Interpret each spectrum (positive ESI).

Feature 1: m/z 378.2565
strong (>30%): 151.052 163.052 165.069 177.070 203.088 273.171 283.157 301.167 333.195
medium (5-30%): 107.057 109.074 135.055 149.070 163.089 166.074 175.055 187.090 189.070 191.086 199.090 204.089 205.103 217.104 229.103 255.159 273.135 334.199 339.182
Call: No annotation. Elutes at 195 s.

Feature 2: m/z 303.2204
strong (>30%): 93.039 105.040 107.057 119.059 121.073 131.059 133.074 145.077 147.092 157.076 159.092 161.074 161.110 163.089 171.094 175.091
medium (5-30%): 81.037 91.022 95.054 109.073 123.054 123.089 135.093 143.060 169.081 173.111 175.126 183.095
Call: No annotation. Elutes at 236 s.

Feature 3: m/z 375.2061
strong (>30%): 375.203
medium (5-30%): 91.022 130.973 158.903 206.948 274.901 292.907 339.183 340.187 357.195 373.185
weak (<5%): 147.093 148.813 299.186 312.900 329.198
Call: Mass differences fit H2O to 357.195, 2 H2O to 339.183. Elutes at 56 s.

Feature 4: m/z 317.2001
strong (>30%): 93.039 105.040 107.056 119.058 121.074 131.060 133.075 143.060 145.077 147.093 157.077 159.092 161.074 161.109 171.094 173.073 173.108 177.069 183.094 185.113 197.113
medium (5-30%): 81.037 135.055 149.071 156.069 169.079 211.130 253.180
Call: Low-mass fragments fit 173.108 C11H13N2+, 143.060 C9H7N2+. Elutes at 111 s.

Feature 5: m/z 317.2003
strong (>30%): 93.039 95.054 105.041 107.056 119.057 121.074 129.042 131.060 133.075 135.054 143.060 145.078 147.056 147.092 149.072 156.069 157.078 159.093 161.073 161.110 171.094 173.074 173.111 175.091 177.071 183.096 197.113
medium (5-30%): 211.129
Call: Low-mass fragments fit 147.092 C9H11N2+, 143.060 C9H7N2+. Elutes at 3 s.

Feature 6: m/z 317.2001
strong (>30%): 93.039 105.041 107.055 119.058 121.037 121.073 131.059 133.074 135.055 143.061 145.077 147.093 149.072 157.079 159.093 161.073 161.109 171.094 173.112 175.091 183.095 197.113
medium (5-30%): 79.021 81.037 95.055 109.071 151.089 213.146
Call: Low-mass fragments fit 145.077 C9H9N2+, 143.061 C9H7N2+. Elutes at 42 s.

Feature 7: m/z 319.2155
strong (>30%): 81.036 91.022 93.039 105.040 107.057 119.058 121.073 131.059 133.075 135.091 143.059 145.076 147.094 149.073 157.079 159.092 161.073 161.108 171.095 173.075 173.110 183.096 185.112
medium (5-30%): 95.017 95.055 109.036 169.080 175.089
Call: Low-mass fragments fit 145.076 C9H9N2+, 135.091 C8H11N2+. Elutes at 252 s.

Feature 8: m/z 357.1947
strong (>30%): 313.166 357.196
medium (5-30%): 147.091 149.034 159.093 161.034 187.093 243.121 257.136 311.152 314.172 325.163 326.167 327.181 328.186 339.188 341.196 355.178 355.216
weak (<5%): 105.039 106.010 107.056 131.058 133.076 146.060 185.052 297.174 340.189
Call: Mass differences fit C2H6O to 311.152. Low-mass fragments fit 147.091 C9H11N2+. Elutes at 251 s.

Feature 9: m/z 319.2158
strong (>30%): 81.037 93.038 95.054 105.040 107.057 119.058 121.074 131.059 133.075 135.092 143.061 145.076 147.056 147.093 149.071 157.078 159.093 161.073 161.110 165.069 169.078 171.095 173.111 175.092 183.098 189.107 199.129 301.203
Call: Low-mass fragments fit 145.076 C9H9N2+, 143.061 C9H7N2+, 135.092 C8H11N2+, 133.075 C8H9N2+. Elutes at 214 s.

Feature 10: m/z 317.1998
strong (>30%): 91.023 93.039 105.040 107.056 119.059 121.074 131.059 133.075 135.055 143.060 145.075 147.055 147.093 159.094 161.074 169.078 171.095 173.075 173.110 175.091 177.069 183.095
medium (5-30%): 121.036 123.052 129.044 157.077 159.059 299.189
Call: Mass differences fit H2O to 299.189. Low-mass fragments fit 145.075 C9H9N2+, 143.060 C9H7N2+. Elutes at 78 s.

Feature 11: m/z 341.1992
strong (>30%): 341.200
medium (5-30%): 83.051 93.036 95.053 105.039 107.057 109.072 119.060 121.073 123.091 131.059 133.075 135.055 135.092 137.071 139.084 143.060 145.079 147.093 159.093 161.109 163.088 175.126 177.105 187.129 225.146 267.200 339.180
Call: Low-mass fragments fit 137.071 C7H9N2O+, 135.092 C8H11N2+, 119.060 C7H7N2+. Elutes at 208 s.

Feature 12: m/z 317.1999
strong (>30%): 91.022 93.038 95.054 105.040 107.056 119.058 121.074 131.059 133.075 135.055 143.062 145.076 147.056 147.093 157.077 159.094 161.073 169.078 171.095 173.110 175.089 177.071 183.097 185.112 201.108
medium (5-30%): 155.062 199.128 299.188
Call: Mass differences fit H2O to 299.188. Low-mass fragments fit 145.076 C9H9N2+. Elutes at 185 s.

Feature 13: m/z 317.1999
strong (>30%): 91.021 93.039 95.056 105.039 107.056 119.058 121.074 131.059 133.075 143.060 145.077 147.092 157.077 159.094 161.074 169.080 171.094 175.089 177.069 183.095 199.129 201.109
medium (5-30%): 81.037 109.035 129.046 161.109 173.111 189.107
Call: Low-mass fragments fit 147.092 C9H11N2+, 143.060 C9H7N2+. Elutes at 223 s.

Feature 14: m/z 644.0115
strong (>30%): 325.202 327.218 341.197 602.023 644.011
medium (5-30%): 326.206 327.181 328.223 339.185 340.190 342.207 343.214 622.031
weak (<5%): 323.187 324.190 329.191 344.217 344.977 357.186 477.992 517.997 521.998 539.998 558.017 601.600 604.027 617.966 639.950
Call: Reads as inorganic or metal-containing ion. A better scan would help confirm this. Elutes at 7 s.

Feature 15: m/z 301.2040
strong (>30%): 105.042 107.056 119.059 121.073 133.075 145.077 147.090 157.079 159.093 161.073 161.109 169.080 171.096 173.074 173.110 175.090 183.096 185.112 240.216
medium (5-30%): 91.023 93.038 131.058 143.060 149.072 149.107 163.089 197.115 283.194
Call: Mass differences fit H2O to 283.194. Low-mass fragments fit 149.107 C9H13N2+. Elutes at 231 s.

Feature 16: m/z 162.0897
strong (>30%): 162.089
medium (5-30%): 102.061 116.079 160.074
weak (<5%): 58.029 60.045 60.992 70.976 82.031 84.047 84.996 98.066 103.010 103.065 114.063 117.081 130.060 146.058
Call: Low-mass fragments fit 60.045 C2H6NO+, 58.029 C2H4NO+. Elutes at 14 s.

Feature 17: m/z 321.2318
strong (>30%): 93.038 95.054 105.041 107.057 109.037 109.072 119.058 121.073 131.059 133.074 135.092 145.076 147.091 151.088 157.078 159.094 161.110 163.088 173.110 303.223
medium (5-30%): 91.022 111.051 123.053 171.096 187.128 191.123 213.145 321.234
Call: Low-mass fragments fit 147.091 C9H11N2+, 145.076 C9H9N2+, 135.092 C8H11N2+. Elutes at 265 s.

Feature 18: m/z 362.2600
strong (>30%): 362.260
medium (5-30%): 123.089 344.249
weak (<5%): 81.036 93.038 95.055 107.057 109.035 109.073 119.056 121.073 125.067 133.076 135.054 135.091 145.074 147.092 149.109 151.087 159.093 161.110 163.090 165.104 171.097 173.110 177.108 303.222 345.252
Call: Mass differences fit H2O to 344.249. Low-mass fragments fit 151.087 C8H11N2O+, 133.076 C8H9N2+. Elutes at 238 s.

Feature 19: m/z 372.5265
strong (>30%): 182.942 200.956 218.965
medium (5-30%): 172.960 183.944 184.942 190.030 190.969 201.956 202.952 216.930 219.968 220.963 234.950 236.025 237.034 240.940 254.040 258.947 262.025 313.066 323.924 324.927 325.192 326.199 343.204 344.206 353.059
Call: Reads as inorganic or metal-containing ion. Elutes at 13 s.

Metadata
Sample origin: Sarcophyton glaucum
MS platform: maXis
Material: soft coral crude extract
Extract: dichloromethane-methanol (1:1)
Strain: S. glaucum clade F
Method: C18 reverse phase, ESI positive, maXis
Setting: KB Channel
Latitude and longitude as deposited: 7.31 N, 134.52 E
Title: Sarcophyton coral samples from Palau
Accession: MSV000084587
